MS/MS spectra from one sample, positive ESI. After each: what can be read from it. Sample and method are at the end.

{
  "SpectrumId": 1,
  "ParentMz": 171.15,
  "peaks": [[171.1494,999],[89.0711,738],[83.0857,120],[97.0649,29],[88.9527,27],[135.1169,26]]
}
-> Small ions: 89.0711 C3H9N2O+, 83.0857 C6H11+. Observed at 5.6 min.

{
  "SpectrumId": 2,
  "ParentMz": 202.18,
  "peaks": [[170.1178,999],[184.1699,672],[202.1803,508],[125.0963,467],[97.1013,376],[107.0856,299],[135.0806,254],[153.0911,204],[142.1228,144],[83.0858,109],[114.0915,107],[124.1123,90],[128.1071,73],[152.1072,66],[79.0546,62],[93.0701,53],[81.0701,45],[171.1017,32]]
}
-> Small ions: 142.1228 C8H16NO+, 128.1071 C7H14NO+, 114.0915 C6H12NO+, 97.1013 C7H13+, 83.0858 C6H11+. Observed at 5.6 min.

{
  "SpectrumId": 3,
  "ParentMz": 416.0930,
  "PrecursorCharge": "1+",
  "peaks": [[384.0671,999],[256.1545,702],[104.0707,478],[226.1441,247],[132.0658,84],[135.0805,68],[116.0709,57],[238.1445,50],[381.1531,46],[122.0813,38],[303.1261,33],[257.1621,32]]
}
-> Small ions: 135.0805 C9H11O+, 132.0658 C5H10NO3+, 116.0709 C5H10NO2+, 104.0707 C4H10NO2+. Observed at 5.6 min.

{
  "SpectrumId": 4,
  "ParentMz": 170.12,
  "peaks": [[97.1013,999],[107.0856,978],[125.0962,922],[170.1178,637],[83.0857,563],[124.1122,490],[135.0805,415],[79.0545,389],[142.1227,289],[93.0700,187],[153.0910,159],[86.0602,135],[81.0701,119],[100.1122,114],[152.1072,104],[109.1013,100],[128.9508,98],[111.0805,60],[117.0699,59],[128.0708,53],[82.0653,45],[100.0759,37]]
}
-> No confident match or formula. Observed at 5.6 min.

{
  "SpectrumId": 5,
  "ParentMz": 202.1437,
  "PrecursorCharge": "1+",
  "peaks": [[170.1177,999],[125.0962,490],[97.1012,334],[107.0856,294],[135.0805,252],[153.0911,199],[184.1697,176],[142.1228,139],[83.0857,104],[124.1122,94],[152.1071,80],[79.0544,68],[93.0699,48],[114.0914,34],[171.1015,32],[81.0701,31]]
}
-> Small ions: 170.1177 C9H16NO2+, 142.1228 C8H16NO+, 125.0962 C8H13O+, 124.1122 C8H14N+, 97.1012 C7H13+, 83.0857 C6H11+. Observed at 5.6 min.

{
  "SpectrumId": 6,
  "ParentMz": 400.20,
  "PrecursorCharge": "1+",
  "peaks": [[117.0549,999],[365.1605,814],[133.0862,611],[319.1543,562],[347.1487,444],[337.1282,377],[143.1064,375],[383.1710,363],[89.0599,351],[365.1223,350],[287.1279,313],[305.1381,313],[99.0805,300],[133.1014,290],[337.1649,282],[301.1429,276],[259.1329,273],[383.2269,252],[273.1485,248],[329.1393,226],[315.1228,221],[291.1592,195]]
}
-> Small ions: 133.1014 C10H13+, 133.0862 C6H13O3+, 117.0549 C5H9O3+, 99.0805 C6H11O+, 89.0599 C4H9O2+. Observed at 5.4 min.

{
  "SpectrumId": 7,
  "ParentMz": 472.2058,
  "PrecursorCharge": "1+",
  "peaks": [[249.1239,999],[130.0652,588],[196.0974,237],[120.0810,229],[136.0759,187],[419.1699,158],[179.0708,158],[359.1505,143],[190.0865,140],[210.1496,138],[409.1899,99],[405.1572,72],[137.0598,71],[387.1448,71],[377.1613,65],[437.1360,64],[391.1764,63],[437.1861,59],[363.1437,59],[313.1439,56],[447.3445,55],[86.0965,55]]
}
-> Small ions: 136.0759 C8H10NO+, 130.0652 C9H8N+, 120.0810 C8H10N+, 86.0965 C5H12N+. Observed at 5.3 min.

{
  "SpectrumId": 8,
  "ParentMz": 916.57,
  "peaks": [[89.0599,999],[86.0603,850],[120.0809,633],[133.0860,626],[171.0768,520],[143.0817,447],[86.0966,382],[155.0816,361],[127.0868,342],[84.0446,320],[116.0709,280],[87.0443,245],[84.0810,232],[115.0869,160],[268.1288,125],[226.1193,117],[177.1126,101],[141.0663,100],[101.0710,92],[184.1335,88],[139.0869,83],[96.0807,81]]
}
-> Small ions: 171.0768 C7H11N2O3+, 155.0816 C7H11N2O2+, 143.0817 C6H11N2O2+, 141.0663 C6H9N2O2+, 139.0869 C7H11N2O+, 133.0860 C6H13O3+, 127.0868 C6H11N2O+, 120.0809 C8H10N+, 116.0709 C5H10NO2+, 115.0869 C5H11N2O+, 101.0710 C4H9N2O+, 96.0807 C6H10N+, 89.0599 C4H9O2+, 87.0443 C4H7O2+, 86.0966 C5H12N+, 86.0603 C4H8NO+, 84.0810 C5H10N+, 84.0446 C4H6NO+. Observed at 5.4 min.

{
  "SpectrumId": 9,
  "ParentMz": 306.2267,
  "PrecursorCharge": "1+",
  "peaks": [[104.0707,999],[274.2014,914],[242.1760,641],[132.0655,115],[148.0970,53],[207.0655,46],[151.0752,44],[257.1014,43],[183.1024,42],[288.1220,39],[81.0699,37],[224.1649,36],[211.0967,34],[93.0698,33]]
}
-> Small ions: 148.0970 C6H14NO3+, 132.0655 C5H10NO3+, 104.0707 C4H10NO2+. Observed at 5.5 min.

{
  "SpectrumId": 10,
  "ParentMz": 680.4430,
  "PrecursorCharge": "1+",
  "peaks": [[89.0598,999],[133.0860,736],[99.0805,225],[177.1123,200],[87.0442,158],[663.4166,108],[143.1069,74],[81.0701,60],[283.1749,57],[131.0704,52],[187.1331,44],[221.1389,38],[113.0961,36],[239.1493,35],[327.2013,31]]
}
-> Small ions: 143.1069 C8H15O2+, 133.0860 C6H13O3+, 131.0704 C6H11O3+, 99.0805 C6H11O+, 89.0598 C4H9O2+, 87.0442 C4H7O2+, 81.0701 C6H9+. Observed at 5.6 min.

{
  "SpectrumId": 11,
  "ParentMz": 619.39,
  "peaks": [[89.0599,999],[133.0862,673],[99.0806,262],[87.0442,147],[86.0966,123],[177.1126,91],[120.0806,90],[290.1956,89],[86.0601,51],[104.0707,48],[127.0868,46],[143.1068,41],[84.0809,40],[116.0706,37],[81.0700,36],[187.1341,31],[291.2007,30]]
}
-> Small ions: 133.0862 C6H13O3+, 120.0806 C8H10N+, 99.0806 C6H11O+, 89.0599 C4H9O2+, 87.0442 C4H7O2+, 86.0966 C5H12N+, 86.0601 C4H8NO+. Observed at 5.5 min.

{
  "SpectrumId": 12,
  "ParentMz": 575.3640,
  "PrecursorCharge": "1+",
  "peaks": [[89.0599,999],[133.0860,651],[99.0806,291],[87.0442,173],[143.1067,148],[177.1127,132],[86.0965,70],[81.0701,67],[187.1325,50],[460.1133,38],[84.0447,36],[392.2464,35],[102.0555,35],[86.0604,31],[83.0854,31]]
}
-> Small ions: 143.1067 C8H15O2+, 133.0860 C6H13O3+, 99.0806 C6H11O+, 89.0599 C4H9O2+, 87.0442 C4H7O2+, 86.0965 C5H12N+, 81.0701 C6H9+. Observed at 5.4 min.

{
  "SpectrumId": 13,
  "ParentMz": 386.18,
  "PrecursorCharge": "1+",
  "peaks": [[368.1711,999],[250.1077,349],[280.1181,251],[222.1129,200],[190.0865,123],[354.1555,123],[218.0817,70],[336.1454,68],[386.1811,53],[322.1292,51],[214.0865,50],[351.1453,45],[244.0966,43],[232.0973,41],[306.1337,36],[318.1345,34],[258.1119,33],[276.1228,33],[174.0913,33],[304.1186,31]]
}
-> Unknown. Observed at 5.4 min.

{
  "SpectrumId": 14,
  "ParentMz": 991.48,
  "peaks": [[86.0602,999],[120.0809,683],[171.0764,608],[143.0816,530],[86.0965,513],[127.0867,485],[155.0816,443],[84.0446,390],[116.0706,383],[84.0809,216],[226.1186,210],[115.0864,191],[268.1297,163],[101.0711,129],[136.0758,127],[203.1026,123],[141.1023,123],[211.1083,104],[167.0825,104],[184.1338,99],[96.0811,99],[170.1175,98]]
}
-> Small ions: 171.0764 C7H11N2O3+, 155.0816 C7H11N2O2+, 143.0816 C6H11N2O2+, 141.1023 C7H13N2O+, 136.0758 C8H10NO+, 127.0867 C6H11N2O+, 120.0809 C8H10N+, 116.0706 C5H10NO2+, 115.0864 C5H11N2O+, 101.0711 C4H9N2O+, 96.0811 C6H10N+, 86.0965 C5H12N+, 86.0602 C4H8NO+, 84.0809 C5H10N+, 84.0446 C4H6NO+. Observed at 5.4 min.

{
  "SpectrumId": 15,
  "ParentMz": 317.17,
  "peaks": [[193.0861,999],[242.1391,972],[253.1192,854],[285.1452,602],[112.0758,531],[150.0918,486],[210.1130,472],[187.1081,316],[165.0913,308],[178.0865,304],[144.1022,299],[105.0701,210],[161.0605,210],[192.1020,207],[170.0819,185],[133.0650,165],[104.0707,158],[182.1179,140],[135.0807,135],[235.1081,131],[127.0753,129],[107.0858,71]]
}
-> Small ions: 170.0819 C8H12NO3+, 150.0918 C9H12NO+, 144.1022 C7H14NO2+, 135.0807 C9H11O+, 112.0758 C6H10NO+, 107.0858 C8H11+, 105.0701 C8H9+, 104.0707 C4H10NO2+. Observed at 5.4 min.

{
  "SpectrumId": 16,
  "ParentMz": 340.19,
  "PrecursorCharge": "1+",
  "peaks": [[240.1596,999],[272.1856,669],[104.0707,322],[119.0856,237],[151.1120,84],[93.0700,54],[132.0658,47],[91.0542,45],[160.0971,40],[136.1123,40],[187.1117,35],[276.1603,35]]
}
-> Small ions: 151.1120 C10H15O+, 119.0856 C9H11+, 104.0707 C4H10NO2+, 93.0700 C7H9+. Observed at 5.5 min.

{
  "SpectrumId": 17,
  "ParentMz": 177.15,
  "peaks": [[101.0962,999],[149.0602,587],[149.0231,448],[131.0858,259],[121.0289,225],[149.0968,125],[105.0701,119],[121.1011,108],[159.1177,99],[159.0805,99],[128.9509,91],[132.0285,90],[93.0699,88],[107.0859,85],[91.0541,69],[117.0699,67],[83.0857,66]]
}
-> Small ions: 121.1011 C9H13+, 107.0859 C8H11+, 105.0701 C8H9+, 101.0962 C6H13O+. Observed at 5.5 min.

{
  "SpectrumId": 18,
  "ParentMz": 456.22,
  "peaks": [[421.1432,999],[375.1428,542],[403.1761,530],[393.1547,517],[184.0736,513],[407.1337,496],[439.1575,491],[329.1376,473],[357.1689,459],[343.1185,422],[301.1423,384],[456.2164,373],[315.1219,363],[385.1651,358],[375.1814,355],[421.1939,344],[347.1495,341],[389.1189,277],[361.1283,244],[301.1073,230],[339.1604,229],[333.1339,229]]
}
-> Not annotated. Observed at 5.6 min.

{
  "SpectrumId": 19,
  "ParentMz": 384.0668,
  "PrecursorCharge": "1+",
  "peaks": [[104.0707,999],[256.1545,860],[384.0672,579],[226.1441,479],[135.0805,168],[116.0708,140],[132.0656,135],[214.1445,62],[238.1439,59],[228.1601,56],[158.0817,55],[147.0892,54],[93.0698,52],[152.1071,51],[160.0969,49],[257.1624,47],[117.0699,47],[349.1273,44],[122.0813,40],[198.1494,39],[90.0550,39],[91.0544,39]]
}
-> Small ions: 158.0817 C7H12NO3+, 152.1071 C9H14NO+, 135.0805 C9H11O+, 132.0656 C5H10NO3+, 116.0708 C5H10NO2+, 104.0707 C4H10NO2+, 93.0698 C7H9+. Observed at 5.5 min.

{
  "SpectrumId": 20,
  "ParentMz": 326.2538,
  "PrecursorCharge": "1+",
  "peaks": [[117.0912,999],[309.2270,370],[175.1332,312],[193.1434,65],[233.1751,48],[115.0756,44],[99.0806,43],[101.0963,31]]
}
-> Small ions: 117.0912 C6H13O2+. Observed at 5.4 min.

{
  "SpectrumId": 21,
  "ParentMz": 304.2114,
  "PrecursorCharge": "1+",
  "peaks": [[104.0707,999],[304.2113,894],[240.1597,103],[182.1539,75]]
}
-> Small ions: 104.0707 C4H10NO2+. Observed at 5.5 min.

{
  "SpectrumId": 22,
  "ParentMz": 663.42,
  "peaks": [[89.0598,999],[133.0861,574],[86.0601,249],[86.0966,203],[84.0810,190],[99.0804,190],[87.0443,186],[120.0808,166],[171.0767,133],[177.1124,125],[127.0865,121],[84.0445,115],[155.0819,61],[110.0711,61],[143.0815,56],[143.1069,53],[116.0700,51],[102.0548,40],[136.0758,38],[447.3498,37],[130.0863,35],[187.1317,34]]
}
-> Small ions: 171.0767 C7H11N2O3+, 155.0819 C7H11N2O2+, 143.1069 C8H15O2+, 143.0815 C6H11N2O2+, 133.0861 C6H13O3+, 120.0808 C8H10N+, 110.0711 C5H8N3+, 99.0804 C6H11O+, 89.0598 C4H9O2+, 87.0443 C4H7O2+, 86.0966 C5H12N+, 86.0601 C4H8NO+, 84.0810 C5H10N+, 84.0445 C4H6NO+. Observed at 5.6 min.

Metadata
Source given for the study: environmental samples
Acquired on: Q Exactive
Extract: solid-phase extraction (PPL)
Material: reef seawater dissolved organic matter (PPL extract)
Setting: coral reef, Moorea
Project: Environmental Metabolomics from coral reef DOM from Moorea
